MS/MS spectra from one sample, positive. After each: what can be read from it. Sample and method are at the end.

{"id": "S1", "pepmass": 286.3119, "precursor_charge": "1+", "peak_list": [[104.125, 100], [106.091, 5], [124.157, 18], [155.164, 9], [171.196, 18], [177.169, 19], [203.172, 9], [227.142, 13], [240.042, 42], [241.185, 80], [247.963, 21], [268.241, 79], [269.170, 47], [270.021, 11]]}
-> Best ion formula, uncertain: C18H40NO+. This scan alone may not settle the call. Some main peaks are unassigned, so the spectrum may be mixed. Observed at 8.8 min.

{"id": "S2", "pepmass": 502.3760, "precursor_charge": "1+", "peak_list": [[121.065, 39, "C8H9O+"], [133.087, 100], [147.081, 8, "C10H11O+"], [165.092, 65, "C10H13O2+"], [177.113, 25], [209.118, 25, "C12H17O3+"], [247.207, 52, "C17H27O+"], [264.271, 16], [271.157, 15], [291.234, 83], [308.258, 7], [359.209, 41, "C18H31O7+"], [441.211, 13], [443.343, 7]]}
-> [M+NH4]+ of C27H48O7; a weak lead is CCCCCCCCCc1ccc(OCCOCCOCCOCCOCCOCCO)cc1 or something close to it. Likely class: Benzene and substituted derivatives. Observed at 8.9 min.
Chance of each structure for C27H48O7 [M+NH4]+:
CCCCCCCCCc1ccc(OCCOCCOCCOCCOCCOCCO)cc1 37%
CCCCCCC(C)(C)c1ccc(OCCOCCOCCOCCOCCOCCO)cc1 29%
CCC(C)CCC(CC)c1ccc(OCCOCCOCCOCCOCCOCCO)cc1 4%
none of these 30%

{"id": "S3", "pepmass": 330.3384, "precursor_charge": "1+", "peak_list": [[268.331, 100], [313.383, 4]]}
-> Best ion formula, uncertain: C20H44NO2+. Some main peaks are unassigned, so the spectrum may be mixed. Observed at 8.9 min.

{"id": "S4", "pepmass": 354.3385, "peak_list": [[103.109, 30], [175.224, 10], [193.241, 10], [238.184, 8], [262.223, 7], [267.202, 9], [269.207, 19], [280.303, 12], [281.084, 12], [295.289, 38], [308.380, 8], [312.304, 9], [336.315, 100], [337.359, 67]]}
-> Best ion formula, uncertain: C22H44NO2+. Some main peaks are unassigned, so the spectrum may be mixed. Observed at 8.9 min.

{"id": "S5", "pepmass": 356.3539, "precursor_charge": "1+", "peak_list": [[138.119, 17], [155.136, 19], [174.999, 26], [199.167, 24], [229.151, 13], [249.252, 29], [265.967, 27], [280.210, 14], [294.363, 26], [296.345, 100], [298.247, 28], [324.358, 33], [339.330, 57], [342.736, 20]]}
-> The ion is C22H46NO2+. Observed at 8.9 min.

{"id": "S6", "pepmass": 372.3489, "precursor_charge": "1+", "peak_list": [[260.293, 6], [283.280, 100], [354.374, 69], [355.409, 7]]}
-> Best ion formula, uncertain: C22H46NO3+. Some main peaks are unassigned, so the spectrum may be mixed. Observed at 9.0 min.

{"id": "S7", "pepmass": 358.3696, "precursor_charge": "1+", "peak_list": [[85.081, 8], [106.078, 8], [115.099, 4], [116.132, 20], [130.071, 6], [142.976, 6], [263.119, 8], [268.320, 43], [284.330, 14], [291.053, 3], [297.353, 100, "C21H45+ loss of CH3NO2"], [306.283, 5], [317.394, 5], [343.103, 3]]}
-> [M+NH4]+ of C22H44O2; a weak lead is Butyl stearate, CCCCCCCCCCCCCCCCCC(=O)OCCCC or something close to it. Observed at 9.0 min.
Chance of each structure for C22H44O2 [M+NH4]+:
behenic-acid, CCCCCCCCCCCCCCCCCCCCCC(=O)O 19%
Butyl stearate, CCCCCCCCCCCCCCCCCC(=O)OCCCC 8%
none of these 73%

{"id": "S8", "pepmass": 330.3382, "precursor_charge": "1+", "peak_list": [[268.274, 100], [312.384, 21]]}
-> Best ion formula, uncertain: C20H44NO2+. Observed at 9.0 min.

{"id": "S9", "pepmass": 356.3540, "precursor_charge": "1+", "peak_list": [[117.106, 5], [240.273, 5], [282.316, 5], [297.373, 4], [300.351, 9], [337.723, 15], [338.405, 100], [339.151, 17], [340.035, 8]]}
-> The ion is C22H46NO2+. Some main peaks are unassigned, so the spectrum may be mixed. Observed at 9.1 min.

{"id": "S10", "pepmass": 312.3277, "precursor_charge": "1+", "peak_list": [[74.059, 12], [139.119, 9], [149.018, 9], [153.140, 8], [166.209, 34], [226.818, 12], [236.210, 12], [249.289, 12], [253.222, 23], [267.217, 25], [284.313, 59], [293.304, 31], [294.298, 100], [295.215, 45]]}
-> Best ion formula, uncertain: C20H42NO+. This scan alone may not settle the call. Some main peaks are unassigned, so the spectrum may be mixed. Observed at 9.1 min.

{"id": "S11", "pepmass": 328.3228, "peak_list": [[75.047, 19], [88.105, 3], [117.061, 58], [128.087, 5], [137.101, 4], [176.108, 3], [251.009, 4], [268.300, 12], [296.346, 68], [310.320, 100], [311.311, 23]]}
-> Best ion formula, uncertain: C20H42NO2+. Some main peaks are unassigned, so the spectrum may be mixed. Observed at 9.1 min.

{"id": "S12", "pepmass": 452.3158, "precursor_charge": "1+", "peak_list": [[155.011, 3], [280.301, 100, "C19H38N+"], [298.312, 36, "C19H40NO+"], [378.278, 11, "C19H41NO4P+ loss of C3H6O2"], [434.305, 22, "C22H45NO5P+ loss of H2O"], [452.317, 27, "precursor"]]}
-> Tentatively the lipid LPE O-17:1 (C22H46NO6P, [M+H]+). Observed at 9.1 min.

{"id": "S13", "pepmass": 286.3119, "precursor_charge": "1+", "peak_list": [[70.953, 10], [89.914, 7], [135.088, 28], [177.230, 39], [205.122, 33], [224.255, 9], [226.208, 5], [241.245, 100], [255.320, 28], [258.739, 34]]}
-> The ion is C18H40NO+. This scan alone may not settle the call. Some main peaks are unassigned, so the spectrum may be mixed. Observed at 9.2 min.

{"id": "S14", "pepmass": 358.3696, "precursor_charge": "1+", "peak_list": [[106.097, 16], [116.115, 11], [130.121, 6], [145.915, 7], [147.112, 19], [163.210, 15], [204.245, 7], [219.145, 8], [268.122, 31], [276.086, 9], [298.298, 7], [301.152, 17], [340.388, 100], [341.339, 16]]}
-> The ion is C22H48NO2+. Observed at 9.2 min.

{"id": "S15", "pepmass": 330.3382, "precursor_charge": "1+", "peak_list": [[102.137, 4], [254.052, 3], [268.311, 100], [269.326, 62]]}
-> Best ion formula, uncertain: C20H44NO2+. Observed at 9.2 min.

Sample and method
Sample origin: Homo sapiens
Mass spectrometer: LTQ Orbitrap Velos
Material: cells
Time: 48 h
Treatment: viral protein NSP5 C145A mutant plasmid
Strain: HEK293T
Project: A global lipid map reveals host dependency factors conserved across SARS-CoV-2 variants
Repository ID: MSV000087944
